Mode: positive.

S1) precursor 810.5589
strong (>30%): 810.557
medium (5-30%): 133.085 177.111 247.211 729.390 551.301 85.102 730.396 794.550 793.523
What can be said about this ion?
Not annotated. RT 8.2 min.

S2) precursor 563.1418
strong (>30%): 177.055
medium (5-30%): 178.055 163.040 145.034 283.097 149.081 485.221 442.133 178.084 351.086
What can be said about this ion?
Best ion formula, uncertain: C26H27O14+. This scan alone may not settle the call. RT 2.5 min.
Possible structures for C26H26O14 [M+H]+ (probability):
0.14 COc1cc(C=CC(=O)OC(C(=O)O)C(O)C(OC(=O)C=Cc2ccc(O)c(OC)c2)C(O)C(=O)O)ccc1O
0.86 not listed

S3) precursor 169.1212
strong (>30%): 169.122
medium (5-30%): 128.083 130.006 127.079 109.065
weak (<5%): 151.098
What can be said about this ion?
Best ion formula, uncertain: C10H17O2+. RT 1.8 min.

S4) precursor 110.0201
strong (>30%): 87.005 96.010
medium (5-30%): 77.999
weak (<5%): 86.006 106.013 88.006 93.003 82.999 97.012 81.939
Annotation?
Reads as magnesium adduct ion (MgC2H7O2Na+). This scan alone may not settle the call. RT 15.0 min.

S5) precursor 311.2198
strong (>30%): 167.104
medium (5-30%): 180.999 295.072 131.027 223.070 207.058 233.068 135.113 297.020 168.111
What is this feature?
Best ion formula, uncertain: C16H32NaO4+. This scan alone may not settle the call. RT 2.3 min.

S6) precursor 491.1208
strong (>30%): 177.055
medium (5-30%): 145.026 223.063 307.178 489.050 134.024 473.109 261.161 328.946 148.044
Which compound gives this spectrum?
Best ion formula, uncertain: C23H23O12+. This scan alone may not settle the call. RT 3.3 min.

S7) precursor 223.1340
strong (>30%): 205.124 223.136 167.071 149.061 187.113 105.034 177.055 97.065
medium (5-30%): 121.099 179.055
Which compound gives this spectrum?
Losses from the precursor: H2O to 205.124, 2 H2O to 187.113, C4H8 to 167.071. RT 1.9 min.

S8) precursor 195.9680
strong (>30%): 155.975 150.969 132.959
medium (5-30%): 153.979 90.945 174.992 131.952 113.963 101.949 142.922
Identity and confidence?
Reads as inorganic or metal-containing ion. This scan alone may not settle the call. RT 15.0 min.

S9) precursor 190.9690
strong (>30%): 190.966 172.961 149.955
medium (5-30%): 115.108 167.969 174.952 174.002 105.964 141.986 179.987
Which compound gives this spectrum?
No annotation. RT 4.0 min.

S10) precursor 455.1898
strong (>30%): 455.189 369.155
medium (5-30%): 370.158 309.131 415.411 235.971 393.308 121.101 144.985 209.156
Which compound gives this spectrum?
Losses from the precursor: C6H10O4 to 309.131. RT 3.1 min.

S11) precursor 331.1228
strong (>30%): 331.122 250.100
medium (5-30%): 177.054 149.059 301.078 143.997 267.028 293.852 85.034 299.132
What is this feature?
Tentative formulas, best first: C16H19N4O2S+, score 0.19. RT 3.4 min.

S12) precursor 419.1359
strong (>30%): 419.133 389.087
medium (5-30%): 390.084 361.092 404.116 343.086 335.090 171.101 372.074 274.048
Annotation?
[M+H]+ of C21H22O9; a weak lead is COc1ccc(-c2oc3c(OC)c(OC)c(OC)c(O)c3c(=O)c2OC)cc1OC or something close to it. Class: Flavonoids. RT 5.7 min.

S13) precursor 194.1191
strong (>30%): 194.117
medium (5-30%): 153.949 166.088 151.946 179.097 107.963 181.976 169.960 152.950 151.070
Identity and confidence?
Best ion formula, uncertain: C11H16NO2+. This scan alone may not settle the call. Some main peaks are unassigned, so the spectrum may be mixed. RT 5.6 min.

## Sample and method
Organism or sample type: Citrus sinensis
MS platform: maXis 4G
Study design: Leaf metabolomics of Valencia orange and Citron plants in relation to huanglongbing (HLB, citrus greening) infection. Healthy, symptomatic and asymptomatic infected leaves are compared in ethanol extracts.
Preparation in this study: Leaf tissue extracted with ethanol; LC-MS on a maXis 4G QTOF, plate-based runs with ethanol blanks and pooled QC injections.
Strain: Valencia orange
Extract: ethanol
Material: leaf
Study: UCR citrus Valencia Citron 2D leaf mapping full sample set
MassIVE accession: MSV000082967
